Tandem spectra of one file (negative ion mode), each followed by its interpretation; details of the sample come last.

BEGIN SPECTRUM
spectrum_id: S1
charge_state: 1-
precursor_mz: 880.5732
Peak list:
78.9592 66 [O3P-];
118.1427 14;
255.2344 100 [C16H31O2-];
341.2512 26;
569.9952 19;
792.3369 17
END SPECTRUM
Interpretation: Ion formula probably C48H83NO11P-. This scan alone may not settle the call. Confidence 0.69. Retention 997 s. Collision energy 40.

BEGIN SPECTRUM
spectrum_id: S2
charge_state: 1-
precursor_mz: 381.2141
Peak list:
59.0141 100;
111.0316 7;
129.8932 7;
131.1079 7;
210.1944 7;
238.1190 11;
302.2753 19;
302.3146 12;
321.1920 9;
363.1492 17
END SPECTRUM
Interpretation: Formula candidates: C17H33O9- (40% of fragment height). Assuming C17H33O9-: assigned ions: 321.1920 C15H29O7-, 131.1079 C7H15O2-, 59.0141 C2H3O2-. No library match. Retention 998 s. Collision energy 40.

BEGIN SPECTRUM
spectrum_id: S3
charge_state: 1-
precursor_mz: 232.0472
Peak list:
55.9929 6;
59.0140 32 [C2H3O2- (loss of C6H7NO5)];
73.0667 6;
110.9509 6;
232.0469 100 [C8H10NO7- precursor]
END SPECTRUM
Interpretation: Ion formula probably C8H10NO7-. This scan alone may not settle the call. Confidence 0.73. Retention 998 s. Collision energy 40.
Chance of each structure for C8H11NO7 [M-H]-: 2,3-diacetyloxy-4-amino-4-oxobutanoic acid, CC(=O)OC(C(N)=O)C(OC(C)=O)C(=O)O: 14%; CC(=O)OC1COC2C(O[N+](=O)[O-])COC12: 3%; something else: 83%

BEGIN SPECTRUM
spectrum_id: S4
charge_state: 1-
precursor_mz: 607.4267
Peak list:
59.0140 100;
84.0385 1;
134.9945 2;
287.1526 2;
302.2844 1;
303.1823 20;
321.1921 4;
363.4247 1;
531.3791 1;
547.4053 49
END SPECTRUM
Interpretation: Losses from the precursor: C2H4O2 to 547.4053. No formula scored well. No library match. Retention 998 s. Collision energy 40.

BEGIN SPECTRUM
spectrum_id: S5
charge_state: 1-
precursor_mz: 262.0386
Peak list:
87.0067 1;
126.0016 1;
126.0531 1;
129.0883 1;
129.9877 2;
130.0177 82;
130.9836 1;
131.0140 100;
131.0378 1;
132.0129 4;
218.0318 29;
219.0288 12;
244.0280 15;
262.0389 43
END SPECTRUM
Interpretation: Reads as metal adduct ion. Confidence 0.60. Retention 999 s. Collision energy 40.

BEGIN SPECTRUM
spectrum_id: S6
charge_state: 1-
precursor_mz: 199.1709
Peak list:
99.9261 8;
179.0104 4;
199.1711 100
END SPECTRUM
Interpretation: Ion formula probably C12H23O2-. This scan alone may not settle the call. Retention 999 s. Collision energy 40.

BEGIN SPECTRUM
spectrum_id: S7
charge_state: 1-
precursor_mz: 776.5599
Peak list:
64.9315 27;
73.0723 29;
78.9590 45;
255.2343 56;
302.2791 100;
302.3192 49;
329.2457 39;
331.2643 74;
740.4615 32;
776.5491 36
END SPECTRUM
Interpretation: Composition C45H79NO7P-; not identified further. This scan alone may not settle the call. Retention 1000 s. Collision energy 40.

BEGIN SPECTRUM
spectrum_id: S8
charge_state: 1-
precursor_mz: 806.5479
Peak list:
78.9593 94;
96.9603 54 [HO4S-];
232.9538 30;
255.2344 100 [C16H31O2-];
283.2654 41 [C18H35O2-];
402.8712 30;
544.3099 32 [C28H48O8S-•];
732.5433 34;
806.5425 47 [C42H80NO11S- precursor]
END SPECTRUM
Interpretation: Likely the lipid SHexCer 36:1;O2 (C42H81NO11S, [M-H]-). Confidence 0.80. Retention 1000 s. Collision energy 40.

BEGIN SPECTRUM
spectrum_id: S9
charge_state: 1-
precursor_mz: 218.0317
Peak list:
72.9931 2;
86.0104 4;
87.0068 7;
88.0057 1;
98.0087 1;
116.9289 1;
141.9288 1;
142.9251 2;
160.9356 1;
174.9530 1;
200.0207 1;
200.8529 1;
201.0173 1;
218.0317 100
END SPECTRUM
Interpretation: Reads as inorganic or metal-containing ion. This scan alone may not settle the call. Confidence 0.78. Retention 1001 s. Collision energy 40.

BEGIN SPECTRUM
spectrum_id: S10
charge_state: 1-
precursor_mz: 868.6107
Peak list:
78.9593 28 [O3P-];
115.9054 17;
193.8012 19;
257.7530 19;
283.2650 95 [C18H35O2-];
302.3002 59;
303.2334 100 [C20H31O2-];
401.2917 21 [C22H41O6-];
741.4664 24;
794.5663 93
END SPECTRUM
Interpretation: Tentatively the lipid PC 38:4 (C46H84NO8P, [M+CH3COO]-). Confidence 0.68. Retention 1001 s. Collision energy 40.

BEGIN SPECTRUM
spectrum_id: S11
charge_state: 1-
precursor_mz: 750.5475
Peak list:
64.0355 12;
78.9592 32 [O3P-];
131.0195 13;
167.1373 14;
239.1209 13;
302.2983 53;
303.2347 100 [C20H31O2-];
319.2717 13;
335.8705 12;
441.0462 15;
464.3110 16;
596.8531 15;
750.5388 23 [C43H77NO7P- precursor]
END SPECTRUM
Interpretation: Ion C43H77NO7P-, likely [M-H]- of C43H78NO7P; structure open. This scan alone may not settle the call. Confidence 0.93. Retention 1002 s. Collision energy 40.

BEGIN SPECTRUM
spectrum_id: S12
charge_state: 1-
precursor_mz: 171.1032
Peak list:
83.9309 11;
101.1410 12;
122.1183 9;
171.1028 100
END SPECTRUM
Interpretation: Ion formula probably C9H15O3-. The spectrum may be mixed. Retention 1002 s. Collision energy 40.

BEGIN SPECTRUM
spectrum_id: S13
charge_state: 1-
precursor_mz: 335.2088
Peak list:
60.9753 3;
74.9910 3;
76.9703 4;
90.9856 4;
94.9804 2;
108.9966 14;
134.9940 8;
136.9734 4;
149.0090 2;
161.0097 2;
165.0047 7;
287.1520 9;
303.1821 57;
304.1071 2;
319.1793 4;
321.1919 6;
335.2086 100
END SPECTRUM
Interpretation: Losses from the precursor: CH4O to 303.1821. Formula candidates: C16H31O7- (48% of fragment height). Top candidate: [M-H]- of C16H32O7. Assuming C16H31O7-: fragments: 321.1919 C15H29O7-, 303.1821 C15H27O6-, 165.0047 C4H5O7-, 161.0097 C5H5O6-, 136.9734 C2HO7-, 134.9940 C3H3O6-. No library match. Retention 1002 s. Collision energy 40.

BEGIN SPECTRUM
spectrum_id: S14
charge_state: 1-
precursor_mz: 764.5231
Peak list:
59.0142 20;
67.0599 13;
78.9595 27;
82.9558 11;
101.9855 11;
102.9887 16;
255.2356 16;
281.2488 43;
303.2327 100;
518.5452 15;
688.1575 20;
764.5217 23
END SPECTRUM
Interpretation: Composition C43H75NO8P-; not identified further. Retention 1002 s. Collision energy 40.

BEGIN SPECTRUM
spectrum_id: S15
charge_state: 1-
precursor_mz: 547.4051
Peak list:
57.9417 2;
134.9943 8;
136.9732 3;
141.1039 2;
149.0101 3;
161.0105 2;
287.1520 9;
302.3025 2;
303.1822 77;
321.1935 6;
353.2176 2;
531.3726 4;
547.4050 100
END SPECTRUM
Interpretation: Formula candidates: C30H59O6S- (52% of fragment height). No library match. Retention 1003 s. Collision energy 40.

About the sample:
Organism or sample type: Mus musculus
Acquired on: Thermo Q Exactive HF hybrid Orbitrap
Preparation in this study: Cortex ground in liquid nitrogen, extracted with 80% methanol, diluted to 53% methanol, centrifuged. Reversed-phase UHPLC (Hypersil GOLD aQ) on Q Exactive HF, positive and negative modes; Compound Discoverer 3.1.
Genotype: wild type
Strain: FVB129 (wild-type control for FMR1)
Material: anterior cingulate cortex
Run details: chromatography: Reversed phase; Thermo Hypersil GOLD aQ (100 x 2.1mm,1.9um)
Study: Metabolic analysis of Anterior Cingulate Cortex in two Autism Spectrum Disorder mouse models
